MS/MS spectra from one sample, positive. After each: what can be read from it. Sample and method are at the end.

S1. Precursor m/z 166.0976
[56.050, 70][C3H6N+] [58.066, 34] [67.030, 49][C3H3N2+ (C5H9NO lost)] [70.066, 78][C4H8N+ (C4H4N2O lost)] [83.024, 96][C3H3N2O+ (C5H9N lost)] [83.061, 107][C4H7N2+ (C4H5NO lost)] [84.028, 52] [84.045, 49][C4H6NO+ (C4H6N2 lost)] [97.076, 52][C5H9N2+ (C3H3NO lost)] [98.072, 36] [107.060, 102][C6H7N2+ (C2H5NO lost)] [109.076, 30] [111.092, 36] [122.072, 78][C6H8N3+ (C2H4O lost)] [123.092, 61][C7H11N2+ (HNCO lost)] [124.087, 999][C6H10N3+ (C2H2O lost)] [125.072, 72] [125.082, 351] [125.090, 79] [125.107, 44] [126.836, 32] [148.087, 74][C8H10N3+ (H2O lost)] [149.082, 90] [149.107, 35] [166.097, 317][C8H12N3O+ precursor]
-> C8H12N3O+; most likely C8H11N3O as [M+H]+. No structure assigned. RT 424 s.
Possible structures for C8H11N3O [M+H]+ (probability): 0.09 N-(2,5-dimethylpyrimidin-4-yl)acetamide, CC(=O)Nc1nc(C)ncc1C (in silico); 0.04 CC(=O)Nc1cnc(C)nc1C (in silico); 0.04 CC(=O)Nc1nc(C)cnc1C (in silico); 0.83 something else

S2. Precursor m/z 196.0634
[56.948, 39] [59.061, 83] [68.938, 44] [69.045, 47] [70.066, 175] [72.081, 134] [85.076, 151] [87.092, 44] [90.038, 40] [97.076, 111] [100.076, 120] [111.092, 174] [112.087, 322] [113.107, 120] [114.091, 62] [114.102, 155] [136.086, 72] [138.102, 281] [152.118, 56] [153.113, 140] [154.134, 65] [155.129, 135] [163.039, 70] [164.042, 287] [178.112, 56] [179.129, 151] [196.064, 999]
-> Ion formula probably C6H14NO4S+. Much of the strong signal is not assigned to this ion. RT 426 s.

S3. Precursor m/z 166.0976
[56.050, 45][C3H6N+] [67.030, 35] [68.050, 44][C4H6N+ (C4H6N2O lost)] [70.066, 60][C4H8N+ (C4H4N2O lost)] [83.024, 79][C3H3N2O+ (C5H9N lost)] [83.061, 133][C4H7N2+ (C4H5NO lost)] [84.028, 37] [84.045, 50][C4H6NO+ (C4H6N2 lost)] [92.011, 37] [97.076, 52][C5H9N2+ (C3H3NO lost)] [107.060, 111][C6H7N2+ (C2H5NO lost)] [109.076, 49][C6H9N2+ (C2H3NO lost)] [110.079, 37] [111.092, 78][C6H11N2+ (C2HNO lost)] [120.054, 38] [123.092, 82][C7H11N2+ (HNCO lost)] [124.074, 147] [124.087, 999][C6H10N3+ (C2H2O lost)] [125.072, 66][C6H9N2O+ (C2H3N lost)] [125.082, 400] [125.090, 70] [138.066, 49][C6H8N3O+ (C2H4 lost)] [148.087, 61][C8H10N3+ (H2O lost)] [149.082, 56] [155.119, 31] [166.097, 304][C8H12N3O+ precursor]
-> C8H12N3O+; most likely C8H11N3O as [M+H]+. No structure assigned. RT 426 s.
Possible structures for C8H11N3O [M+H]+ (probability): 0.09 N-(2,5-dimethylpyrimidin-4-yl)acetamide, CC(=O)Nc1nc(C)ncc1C (in silico); 0.04 CC(=O)Nc1cnc(C)nc1C (in silico); 0.04 CC(=O)Nc1nc(C)cnc1C (in silico); 0.83 something else

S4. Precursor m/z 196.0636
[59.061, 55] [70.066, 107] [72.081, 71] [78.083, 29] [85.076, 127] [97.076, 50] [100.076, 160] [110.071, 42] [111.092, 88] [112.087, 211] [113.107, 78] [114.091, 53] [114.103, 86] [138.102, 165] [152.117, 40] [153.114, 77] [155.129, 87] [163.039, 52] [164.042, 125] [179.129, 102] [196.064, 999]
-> Ion formula probably C6H14NO4S+. RT 418 s.

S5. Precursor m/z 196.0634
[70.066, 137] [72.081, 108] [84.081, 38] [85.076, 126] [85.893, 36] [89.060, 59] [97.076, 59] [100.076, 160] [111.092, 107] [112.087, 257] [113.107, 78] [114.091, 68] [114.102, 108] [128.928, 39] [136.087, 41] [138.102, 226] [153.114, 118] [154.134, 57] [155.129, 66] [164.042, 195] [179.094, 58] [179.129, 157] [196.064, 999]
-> Ion formula probably C6H14NO4S+. RT 423 s.

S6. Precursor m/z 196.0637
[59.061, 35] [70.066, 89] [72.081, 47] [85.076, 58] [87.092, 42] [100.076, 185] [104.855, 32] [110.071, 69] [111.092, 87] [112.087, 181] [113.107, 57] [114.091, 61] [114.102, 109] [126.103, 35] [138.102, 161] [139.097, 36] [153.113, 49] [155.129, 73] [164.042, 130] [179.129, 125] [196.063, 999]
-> Likely MES, O=S(=O)(O)CCN1CCOCC1 (C6H13NO4S, [M+H]+). RT 413 s.

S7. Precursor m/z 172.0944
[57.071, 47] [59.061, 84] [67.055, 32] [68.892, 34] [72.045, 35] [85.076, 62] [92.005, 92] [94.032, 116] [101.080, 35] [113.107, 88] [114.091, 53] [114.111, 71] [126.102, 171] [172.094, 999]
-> Fragments with one fitting formula: 126.102 C6H12N3+, 57.071 C4H9+. RT 408 s.

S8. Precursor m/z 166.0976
[56.050, 68][C3H6N+] [67.030, 46][C3H3N2+ (C5H9NO lost)] [70.066, 89][C4H8N+ (C4H4N2O lost)] [72.081, 36] [83.024, 92][C3H3N2O+ (C5H9N lost)] [83.061, 144][C4H7N2+ (C4H5NO lost)] [84.028, 43] [84.045, 48][C4H6NO+ (C4H6N2 lost)] [97.076, 93][C5H9N2+ (C3H3NO lost)] [107.060, 116][C6H7N2+ (C2H5NO lost)] [109.076, 42][C6H9N2+ (C2H3NO lost)] [111.092, 81][C6H11N2+ (C2HNO lost)] [120.056, 58][C6H6N3+ (C2H6O lost)] [123.092, 146][C7H11N2+ (HNCO lost)] [124.087, 999][C6H10N3+ (C2H2O lost)] [125.082, 706] [125.090, 111] [125.107, 58] [138.066, 38] [148.087, 95][C8H10N3+ (H2O lost)] [149.071, 39] [149.082, 115] [149.107, 51] [166.097, 370][C8H12N3O+ precursor]
-> C8H12N3O+; most likely C8H11N3O as [M+H]+. No structure assigned. RT 429 s.
Possible structures for C8H11N3O [M+H]+ (probability): 0.09 N-(2,5-dimethylpyrimidin-4-yl)acetamide, CC(=O)Nc1nc(C)ncc1C (in silico); 0.04 CC(=O)Nc1cnc(C)nc1C (in silico); 0.04 CC(=O)Nc1nc(C)cnc1C (in silico); 0.83 something else

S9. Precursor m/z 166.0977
[67.029, 45][C3H3N2+ (C5H9NO lost)] [70.066, 60][C4H8N+ (C4H4N2O lost)] [82.066, 43][C5H8N+ (C3H4N2O lost)] [83.024, 64][C3H3N2O+ (C5H9N lost)] [83.061, 84][C4H7N2+ (C4H5NO lost)] [84.045, 46][C4H6NO+ (C4H6N2 lost)] [84.056, 38] [84.081, 40] [97.076, 49][C5H9N2+ (C3H3NO lost)] [107.060, 123][C6H7N2+ (C2H5NO lost)] [111.091, 46][C6H11N2+ (C2HNO lost)] [120.055, 46][C6H6N3+ (C2H6O lost)] [123.091, 84][C7H11N2+ (HNCO lost)] [124.074, 162] [124.087, 999][C6H10N3+ (C2H2O lost)] [125.082, 665] [125.107, 38] [138.102, 39] [148.087, 64][C8H10N3+ (H2O lost)] [149.082, 92] [166.097, 373][C8H12N3O+ precursor]
-> [M+H]+ of C8H11N3O; best candidate, uncertain: N-(4,6-dimethylpyrimidin-2-yl)acetamide, CC(=O)Nc1nc(C)cc(C)n1. RT 434 s.
Possible structures for C8H11N3O [M+H]+ (probability): 0.63 N-(4,6-dimethylpyrimidin-2-yl)acetamide, CC(=O)Nc1nc(C)cc(C)n1; 0.37 something else

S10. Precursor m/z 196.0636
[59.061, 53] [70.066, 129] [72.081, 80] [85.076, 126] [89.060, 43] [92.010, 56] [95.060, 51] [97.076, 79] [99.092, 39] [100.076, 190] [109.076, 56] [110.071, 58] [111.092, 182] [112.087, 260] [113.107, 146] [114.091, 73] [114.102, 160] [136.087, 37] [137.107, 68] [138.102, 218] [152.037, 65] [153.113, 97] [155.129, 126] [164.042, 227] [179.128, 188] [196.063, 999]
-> Ion formula probably C6H14NO4S+. Much of the strong signal is not assigned to this ion. RT 421 s.

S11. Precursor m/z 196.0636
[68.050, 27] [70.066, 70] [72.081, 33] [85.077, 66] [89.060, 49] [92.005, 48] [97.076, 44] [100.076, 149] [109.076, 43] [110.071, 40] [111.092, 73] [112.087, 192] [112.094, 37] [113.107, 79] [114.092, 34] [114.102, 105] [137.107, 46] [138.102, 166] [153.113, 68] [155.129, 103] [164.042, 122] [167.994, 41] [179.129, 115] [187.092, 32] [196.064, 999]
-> Ion formula probably C6H14NO4S+. RT 410 s.

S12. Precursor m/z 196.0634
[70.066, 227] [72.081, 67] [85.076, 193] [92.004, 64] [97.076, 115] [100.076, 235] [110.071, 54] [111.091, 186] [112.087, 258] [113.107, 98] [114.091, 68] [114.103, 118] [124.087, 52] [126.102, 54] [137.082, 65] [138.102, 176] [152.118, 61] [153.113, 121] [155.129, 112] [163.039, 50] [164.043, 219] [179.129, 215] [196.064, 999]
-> Ion formula probably C6H14NO4S+. Much of the strong signal is not assigned to this ion. RT 429 s.

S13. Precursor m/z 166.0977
[56.050, 76][C3H6N+] [67.030, 52][C3H3N2+ (C5H9NO lost)] [68.050, 58][C4H6N+ (C4H6N2O lost)] [70.066, 63][C4H8N+ (C4H4N2O lost)] [81.045, 32] [83.024, 83][C3H3N2O+ (C5H9N lost)] [83.061, 82][C4H7N2+ (C4H5NO lost)] [84.028, 33] [97.076, 86][C5H9N2+ (C3H3NO lost)] [107.060, 113][C6H7N2+ (C2H5NO lost)] [109.076, 62][C6H9N2+ (C2H3NO lost)] [111.091, 79][C6H11N2+ (C2HNO lost)] [120.056, 54][C6H6N3+ (C2H6O lost)] [123.092, 102][C7H11N2+ (HNCO lost)] [124.087, 999][C6H10N3+ (C2H2O lost)] [125.082, 597] [125.108, 35] [148.087, 60][C8H10N3+ (H2O lost)] [149.082, 93] [149.107, 37] [166.097, 365][C8H12N3O+ precursor]
-> C8H12N3O+; most likely C8H11N3O as [M+H]+. No structure assigned. RT 432 s.
Possible structures for C8H11N3O [M+H]+ (probability): 0.09 N-(2,5-dimethylpyrimidin-4-yl)acetamide, CC(=O)Nc1nc(C)ncc1C (in silico); 0.04 CC(=O)Nc1cnc(C)nc1C (in silico); 0.04 CC(=O)Nc1nc(C)cnc1C (in silico); 0.83 something else

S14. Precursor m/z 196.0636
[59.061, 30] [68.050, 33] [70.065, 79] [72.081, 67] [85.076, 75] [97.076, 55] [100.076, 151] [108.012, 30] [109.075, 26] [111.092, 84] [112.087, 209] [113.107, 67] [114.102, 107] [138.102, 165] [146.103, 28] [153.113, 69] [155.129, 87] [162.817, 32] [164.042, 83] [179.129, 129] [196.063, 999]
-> Ion formula probably C6H14NO4S+. RT 408 s.

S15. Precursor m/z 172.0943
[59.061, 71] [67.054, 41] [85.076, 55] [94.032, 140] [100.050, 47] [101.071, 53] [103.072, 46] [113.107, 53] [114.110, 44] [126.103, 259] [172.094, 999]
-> Fragments with one fitting formula: 101.071 C4H9N2O+. RT 415 s.

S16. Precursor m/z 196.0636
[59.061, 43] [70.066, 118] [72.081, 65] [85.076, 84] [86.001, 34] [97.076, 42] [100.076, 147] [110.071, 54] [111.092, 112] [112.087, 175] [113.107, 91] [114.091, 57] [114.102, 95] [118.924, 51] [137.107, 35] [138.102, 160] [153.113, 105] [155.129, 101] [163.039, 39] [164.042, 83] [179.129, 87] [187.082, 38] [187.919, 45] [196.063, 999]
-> Ion formula probably C6H14NO4S+. RT 405 s.

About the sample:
Acquired on: LTQ Orbitrap
Preparation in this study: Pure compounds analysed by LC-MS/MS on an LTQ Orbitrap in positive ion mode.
Method: LTQ Orbitrap, positive mode
Material: pure plant-isolated natural compound
Run type: standard
Data set: MSMS-Chooser-[PF078-Stds-01]
Tags: Natural produtcs, Plant isolated compounds, Pure compounds
